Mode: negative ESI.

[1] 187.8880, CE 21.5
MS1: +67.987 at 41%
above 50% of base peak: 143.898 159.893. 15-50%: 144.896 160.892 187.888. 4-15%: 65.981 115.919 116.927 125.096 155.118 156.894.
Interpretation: Likely inorganic or metal-containing ion. Elutes at 2112 s.

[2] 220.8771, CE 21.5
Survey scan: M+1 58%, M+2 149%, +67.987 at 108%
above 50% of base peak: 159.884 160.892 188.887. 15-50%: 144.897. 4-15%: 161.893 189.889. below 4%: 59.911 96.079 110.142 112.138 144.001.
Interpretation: Likely inorganic or metal-containing ion. Elutes at 2110 s.

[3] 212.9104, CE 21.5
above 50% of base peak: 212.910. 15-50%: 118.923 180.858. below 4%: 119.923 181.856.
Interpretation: Likely inorganic or metal-containing ion. Elutes at 2114 s.

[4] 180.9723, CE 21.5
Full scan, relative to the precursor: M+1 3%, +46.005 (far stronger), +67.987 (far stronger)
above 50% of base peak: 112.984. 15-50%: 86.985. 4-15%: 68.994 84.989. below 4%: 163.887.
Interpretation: Likely inorganic or metal-containing ion. Elutes at 2115 s.

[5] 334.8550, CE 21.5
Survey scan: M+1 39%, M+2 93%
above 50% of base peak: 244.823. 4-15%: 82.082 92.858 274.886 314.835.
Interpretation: Likely inorganic or metal-containing ion. Elutes at 2113 s.

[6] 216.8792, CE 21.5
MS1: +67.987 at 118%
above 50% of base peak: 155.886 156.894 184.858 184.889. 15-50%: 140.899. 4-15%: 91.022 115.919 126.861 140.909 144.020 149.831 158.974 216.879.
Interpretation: Likely inorganic or metal-containing ion. Elutes at 2109 s.

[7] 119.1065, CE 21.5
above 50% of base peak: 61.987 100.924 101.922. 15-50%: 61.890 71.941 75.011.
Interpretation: Likely inorganic or metal-containing ion. This scan alone may not settle the call. The spectrum may be mixed. Elutes at 2112 s.

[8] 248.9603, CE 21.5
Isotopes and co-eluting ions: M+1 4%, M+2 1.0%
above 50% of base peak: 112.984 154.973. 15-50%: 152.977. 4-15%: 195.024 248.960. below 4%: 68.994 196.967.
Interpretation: Likely inorganic or metal-containing ion. Elutes at 2111 s.

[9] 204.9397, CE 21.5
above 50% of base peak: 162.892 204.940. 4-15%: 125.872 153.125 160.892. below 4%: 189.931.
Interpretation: Likely inorganic or metal-containing ion. Elutes at 2111 s.

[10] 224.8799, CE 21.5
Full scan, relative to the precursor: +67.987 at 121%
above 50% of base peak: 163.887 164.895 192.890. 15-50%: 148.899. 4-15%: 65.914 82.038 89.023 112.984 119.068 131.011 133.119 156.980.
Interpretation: Likely inorganic or metal-containing ion. Elutes at 2113 s.

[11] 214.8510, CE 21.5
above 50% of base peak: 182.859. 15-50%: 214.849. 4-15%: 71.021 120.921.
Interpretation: Likely inorganic or metal-containing ion. This scan alone may not settle the call. The spectrum may be mixed. Elutes at 2113 s.

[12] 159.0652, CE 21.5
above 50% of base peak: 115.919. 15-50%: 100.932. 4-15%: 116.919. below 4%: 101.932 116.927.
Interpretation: Likely inorganic or metal-containing ion. The spectrum may be mixed. Elutes at 2111 s.

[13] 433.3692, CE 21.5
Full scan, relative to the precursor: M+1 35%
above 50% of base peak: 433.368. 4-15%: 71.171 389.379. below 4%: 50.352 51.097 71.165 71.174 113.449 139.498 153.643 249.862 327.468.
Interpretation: Composition C28H49O3-; not identified further. This scan alone may not settle the call. Elutes at 2109 s.

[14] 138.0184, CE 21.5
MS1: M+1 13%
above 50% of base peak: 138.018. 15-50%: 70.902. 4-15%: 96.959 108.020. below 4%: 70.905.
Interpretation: Likely inorganic or metal-containing ion. Elutes at 2112 s.

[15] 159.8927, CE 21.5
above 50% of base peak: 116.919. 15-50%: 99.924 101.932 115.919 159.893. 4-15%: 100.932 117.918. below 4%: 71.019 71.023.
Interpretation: Likely inorganic or metal-containing ion. The spectrum may be mixed. Elutes at 2111 s.

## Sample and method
Organism: Solanum lycopersicum
Mass spectrometer: Thermo Q Exactive Plus Orbitrap
Extract: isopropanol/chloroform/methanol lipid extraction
Strain: Moneymaker
Treatment: hypoxia (48 h waterlogging)
Material: roots
Method: C30 reversed phase, negative mode
This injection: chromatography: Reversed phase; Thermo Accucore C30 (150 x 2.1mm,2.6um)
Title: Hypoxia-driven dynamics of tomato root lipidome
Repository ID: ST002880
